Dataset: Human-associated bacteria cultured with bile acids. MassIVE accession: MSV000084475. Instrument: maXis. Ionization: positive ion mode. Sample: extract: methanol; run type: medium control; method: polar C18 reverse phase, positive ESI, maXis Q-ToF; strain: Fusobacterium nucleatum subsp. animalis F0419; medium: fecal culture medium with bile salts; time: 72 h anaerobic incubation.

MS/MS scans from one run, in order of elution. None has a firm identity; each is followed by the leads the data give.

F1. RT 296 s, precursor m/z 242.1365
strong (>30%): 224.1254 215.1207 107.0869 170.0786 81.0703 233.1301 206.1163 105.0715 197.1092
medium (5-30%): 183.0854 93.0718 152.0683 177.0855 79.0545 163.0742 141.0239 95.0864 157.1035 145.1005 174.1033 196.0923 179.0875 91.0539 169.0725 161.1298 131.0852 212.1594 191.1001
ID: Neutral losses: 2 H2O to 206.1163. Low-mass fragments fit 174.1033 C10H12N3+, 91.0539 C7H7+.

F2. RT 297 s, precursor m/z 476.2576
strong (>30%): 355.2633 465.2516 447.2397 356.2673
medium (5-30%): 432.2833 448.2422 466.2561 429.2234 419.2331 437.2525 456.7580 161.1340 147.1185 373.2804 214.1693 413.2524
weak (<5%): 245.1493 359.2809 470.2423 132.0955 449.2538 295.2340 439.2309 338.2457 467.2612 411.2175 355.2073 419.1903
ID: Low-mass fragments fit 161.1340 C12H17+, 147.1185 C11H15+.

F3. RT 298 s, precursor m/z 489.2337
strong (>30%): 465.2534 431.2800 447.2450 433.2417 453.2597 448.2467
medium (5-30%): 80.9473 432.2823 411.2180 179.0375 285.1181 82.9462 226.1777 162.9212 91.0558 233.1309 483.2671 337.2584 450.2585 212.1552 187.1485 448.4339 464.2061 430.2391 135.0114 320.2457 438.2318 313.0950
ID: Neutral losses: HCl to 453.2597.

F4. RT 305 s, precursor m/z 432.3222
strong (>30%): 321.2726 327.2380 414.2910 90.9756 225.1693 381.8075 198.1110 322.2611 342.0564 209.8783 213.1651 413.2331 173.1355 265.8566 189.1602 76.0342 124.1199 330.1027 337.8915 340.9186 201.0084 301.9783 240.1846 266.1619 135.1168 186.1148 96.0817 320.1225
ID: Low-mass fragments fit 135.1168 C10H15+, 96.0817 C6H10N+.

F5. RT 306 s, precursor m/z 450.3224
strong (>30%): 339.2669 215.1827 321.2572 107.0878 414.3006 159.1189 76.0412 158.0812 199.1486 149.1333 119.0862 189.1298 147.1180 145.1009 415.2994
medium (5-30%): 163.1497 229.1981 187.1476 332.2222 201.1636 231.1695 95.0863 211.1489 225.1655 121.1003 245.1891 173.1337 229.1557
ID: Ion formula C26H44NO5+; adduct and structure open. A better scan would help confirm this.

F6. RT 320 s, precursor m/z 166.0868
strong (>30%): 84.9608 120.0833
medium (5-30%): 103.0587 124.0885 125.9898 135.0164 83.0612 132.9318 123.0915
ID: Ion formula C9H12NO2+; adduct and structure open. A better scan would help confirm this. Much of the strong signal is not assigned to this ion.

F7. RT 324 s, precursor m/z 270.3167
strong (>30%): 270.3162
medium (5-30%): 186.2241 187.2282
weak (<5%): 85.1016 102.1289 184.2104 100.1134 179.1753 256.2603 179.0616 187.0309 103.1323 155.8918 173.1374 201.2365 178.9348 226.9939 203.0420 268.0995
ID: Ion formula C18H40N+; adduct and structure open. A better scan would help confirm this.

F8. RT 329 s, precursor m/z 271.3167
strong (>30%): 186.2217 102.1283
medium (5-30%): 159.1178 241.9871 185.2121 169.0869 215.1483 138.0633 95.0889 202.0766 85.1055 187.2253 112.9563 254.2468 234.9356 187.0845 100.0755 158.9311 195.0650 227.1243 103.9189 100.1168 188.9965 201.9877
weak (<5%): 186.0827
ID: Not annotated.
